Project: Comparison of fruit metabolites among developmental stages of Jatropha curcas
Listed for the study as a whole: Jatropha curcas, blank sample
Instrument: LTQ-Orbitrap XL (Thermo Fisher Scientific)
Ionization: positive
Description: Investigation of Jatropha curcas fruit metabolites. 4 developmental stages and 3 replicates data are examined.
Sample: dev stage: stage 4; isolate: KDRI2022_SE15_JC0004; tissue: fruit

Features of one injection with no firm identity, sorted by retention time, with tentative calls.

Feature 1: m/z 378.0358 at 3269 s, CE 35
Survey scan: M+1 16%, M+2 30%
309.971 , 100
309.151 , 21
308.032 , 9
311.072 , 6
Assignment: Reads as inorganic or metal-containing ion. This scan alone may not settle the call.

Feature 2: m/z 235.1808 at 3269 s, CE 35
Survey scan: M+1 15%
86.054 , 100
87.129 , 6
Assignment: Tentative composition C14H23N2O+. This scan alone may not settle the call. Some main peaks are unassigned, so the spectrum may be mixed.

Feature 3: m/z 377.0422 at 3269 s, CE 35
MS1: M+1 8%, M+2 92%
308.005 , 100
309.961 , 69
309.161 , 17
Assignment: Reads as inorganic or metal-containing ion. This scan alone may not settle the call.

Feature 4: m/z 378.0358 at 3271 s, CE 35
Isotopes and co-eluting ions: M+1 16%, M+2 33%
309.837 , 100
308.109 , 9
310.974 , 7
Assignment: Reads as inorganic or metal-containing ion. This scan alone may not settle the call.

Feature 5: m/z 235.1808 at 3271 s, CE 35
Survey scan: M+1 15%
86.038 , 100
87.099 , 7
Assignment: Tentative composition C14H23N2O+. This scan alone may not settle the call. Some main peaks are unassigned, so the spectrum may be mixed.

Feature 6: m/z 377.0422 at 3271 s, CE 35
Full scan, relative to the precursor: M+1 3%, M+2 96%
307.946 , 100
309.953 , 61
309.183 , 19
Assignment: Reads as inorganic or metal-containing ion. This scan alone may not settle the call.

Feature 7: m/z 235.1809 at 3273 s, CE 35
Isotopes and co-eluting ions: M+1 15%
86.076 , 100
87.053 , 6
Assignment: Tentative composition C14H23N2O+. This scan alone may not settle the call. Some main peaks are unassigned, so the spectrum may be mixed.

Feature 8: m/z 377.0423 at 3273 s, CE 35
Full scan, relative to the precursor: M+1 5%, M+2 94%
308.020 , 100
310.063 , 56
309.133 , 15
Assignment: Reads as inorganic or metal-containing ion. This scan alone may not settle the call.

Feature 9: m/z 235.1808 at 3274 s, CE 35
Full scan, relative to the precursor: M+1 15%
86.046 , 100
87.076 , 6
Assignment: Tentative composition C14H23N2O+.

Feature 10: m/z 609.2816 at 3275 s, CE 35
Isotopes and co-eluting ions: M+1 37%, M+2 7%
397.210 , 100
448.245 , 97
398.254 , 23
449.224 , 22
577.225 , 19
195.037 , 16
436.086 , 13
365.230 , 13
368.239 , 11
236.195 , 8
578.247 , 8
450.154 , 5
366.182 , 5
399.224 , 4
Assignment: Tentatively Reserpine, COC(=O)C1C2CC3c4[nH]c5cc(OC)ccc5c4CCN3CC2CC(OC(=O)c2cc(OC)c(OC)c(OC)c2)C1OC (C33H40N2O9, [M+H]+).
Annotated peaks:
  368.239 C27H30N+
  450.154 C25H24NO7+
Structure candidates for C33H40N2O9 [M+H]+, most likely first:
  Reserpine, COC(=O)C1C2CC3c4[nH]c5cc(OC)ccc5c4CCN3CC2CC(OC(=O)c2cc(OC)c(OC)c(OC)c2)C1OC: 0.56
  not listed: 0.44

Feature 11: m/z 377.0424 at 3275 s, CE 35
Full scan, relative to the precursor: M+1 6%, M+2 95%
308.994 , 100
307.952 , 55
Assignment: Reads as inorganic or metal-containing ion. This scan alone may not settle the call.

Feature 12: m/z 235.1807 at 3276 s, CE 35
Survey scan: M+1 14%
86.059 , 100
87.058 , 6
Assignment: Tentative composition C14H23N2O+. This scan alone may not settle the call.
Annotated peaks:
  86.059 C4H8NO+

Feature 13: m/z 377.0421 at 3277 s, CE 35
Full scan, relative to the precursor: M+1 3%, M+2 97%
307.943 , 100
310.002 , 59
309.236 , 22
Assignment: Reads as inorganic or metal-containing ion. This scan alone may not settle the call.

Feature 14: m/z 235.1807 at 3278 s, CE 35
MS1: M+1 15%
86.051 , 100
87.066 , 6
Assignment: Tentative composition C14H23N2O+. This scan alone may not settle the call. Some main peaks are unassigned, so the spectrum may be mixed.

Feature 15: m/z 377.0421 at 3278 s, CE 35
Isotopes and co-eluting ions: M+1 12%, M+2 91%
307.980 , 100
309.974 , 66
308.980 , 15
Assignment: Reads as inorganic or metal-containing ion. This scan alone may not settle the call.

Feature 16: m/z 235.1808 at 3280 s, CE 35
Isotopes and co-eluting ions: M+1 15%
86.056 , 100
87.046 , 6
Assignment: Tentative composition C14H23N2O+. This scan alone may not settle the call. Some main peaks are unassigned, so the spectrum may be mixed.

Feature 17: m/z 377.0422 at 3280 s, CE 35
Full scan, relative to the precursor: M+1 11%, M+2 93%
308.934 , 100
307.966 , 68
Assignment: Reads as inorganic or metal-containing ion. This scan alone may not settle the call.

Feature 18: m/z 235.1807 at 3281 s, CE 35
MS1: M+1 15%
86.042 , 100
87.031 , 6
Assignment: Tentative composition C14H23N2O+. This scan alone may not settle the call. Some main peaks are unassigned, so the spectrum may be mixed.

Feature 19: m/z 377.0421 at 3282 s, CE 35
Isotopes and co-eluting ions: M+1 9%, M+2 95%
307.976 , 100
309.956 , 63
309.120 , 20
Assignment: Reads as inorganic or metal-containing ion. This scan alone may not settle the call.
